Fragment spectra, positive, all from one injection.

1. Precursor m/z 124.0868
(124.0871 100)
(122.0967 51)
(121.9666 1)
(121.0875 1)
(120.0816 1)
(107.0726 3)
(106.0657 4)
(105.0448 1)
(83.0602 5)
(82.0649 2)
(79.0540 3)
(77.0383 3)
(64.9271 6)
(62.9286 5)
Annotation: Best ion formula, uncertain: C6H10N3+. Eluted at 26.5 min.

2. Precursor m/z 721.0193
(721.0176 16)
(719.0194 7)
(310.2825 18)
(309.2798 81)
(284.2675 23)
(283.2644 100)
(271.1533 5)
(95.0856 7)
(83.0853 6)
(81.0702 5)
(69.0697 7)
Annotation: Fragments with one fitting formula: 83.0853 C6H11+, 69.0697 C5H9+. Eluted at 26.5 min.

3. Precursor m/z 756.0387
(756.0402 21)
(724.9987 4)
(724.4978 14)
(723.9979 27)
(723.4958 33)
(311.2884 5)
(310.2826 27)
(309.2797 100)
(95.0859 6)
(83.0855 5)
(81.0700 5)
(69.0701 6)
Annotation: Fragments with one fitting formula: 95.0859 C7H11+, 83.0855 C6H11+, 69.0701 C5H9+. Eluted at 26.5 min.

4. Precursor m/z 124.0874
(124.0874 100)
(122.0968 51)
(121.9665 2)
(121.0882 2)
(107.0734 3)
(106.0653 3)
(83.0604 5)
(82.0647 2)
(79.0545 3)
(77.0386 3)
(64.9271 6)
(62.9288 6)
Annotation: Best ion formula, uncertain: C6H10N3+. Eluted at 26.6 min.

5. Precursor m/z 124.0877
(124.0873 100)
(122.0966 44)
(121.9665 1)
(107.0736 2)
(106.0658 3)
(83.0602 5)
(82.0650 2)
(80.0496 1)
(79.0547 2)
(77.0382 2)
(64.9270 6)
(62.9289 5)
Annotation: Best ion formula, uncertain: C6H10N3+. Eluted at 26.9 min.

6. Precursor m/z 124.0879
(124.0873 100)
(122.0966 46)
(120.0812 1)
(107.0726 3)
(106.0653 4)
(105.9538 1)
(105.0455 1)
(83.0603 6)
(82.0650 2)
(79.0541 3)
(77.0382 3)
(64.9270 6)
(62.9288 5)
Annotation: Best ion formula, uncertain: C6H10N3+. Eluted at 27.0 min.

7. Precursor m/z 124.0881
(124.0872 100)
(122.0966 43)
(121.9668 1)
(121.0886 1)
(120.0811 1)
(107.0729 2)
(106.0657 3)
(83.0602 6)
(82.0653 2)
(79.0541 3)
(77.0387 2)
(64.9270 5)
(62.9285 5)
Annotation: Best ion formula, uncertain: C6H10N3+. Eluted at 27.1 min.

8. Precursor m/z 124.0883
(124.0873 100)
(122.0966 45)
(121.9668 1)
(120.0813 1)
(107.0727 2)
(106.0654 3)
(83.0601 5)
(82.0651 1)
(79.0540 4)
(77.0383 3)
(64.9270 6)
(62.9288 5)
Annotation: Best ion formula, uncertain: C6H10N3+. Eluted at 27.1 min.

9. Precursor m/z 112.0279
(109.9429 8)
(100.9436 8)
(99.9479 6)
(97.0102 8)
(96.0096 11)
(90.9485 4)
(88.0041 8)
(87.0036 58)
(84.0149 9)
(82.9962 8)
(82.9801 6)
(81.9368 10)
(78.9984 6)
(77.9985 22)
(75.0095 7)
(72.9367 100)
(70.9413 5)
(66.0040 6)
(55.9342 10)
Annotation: Fragments with one fitting formula: 96.0096 C4H2NO2+. Eluted at 27.8 min.

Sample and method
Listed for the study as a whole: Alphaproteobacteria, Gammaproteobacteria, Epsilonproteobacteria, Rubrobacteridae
Mass spectrometer: maXis
Preparation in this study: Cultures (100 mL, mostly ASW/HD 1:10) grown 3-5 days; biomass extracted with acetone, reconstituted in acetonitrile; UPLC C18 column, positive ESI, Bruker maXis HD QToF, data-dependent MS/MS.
Extract: acetone extract of biomass
Material: bacterial cells
Method: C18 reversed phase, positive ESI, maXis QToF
Title: A metabolomics toolbox to assess and compare the metabolic potential of unexplored recalcitrant bacteria
Keywords: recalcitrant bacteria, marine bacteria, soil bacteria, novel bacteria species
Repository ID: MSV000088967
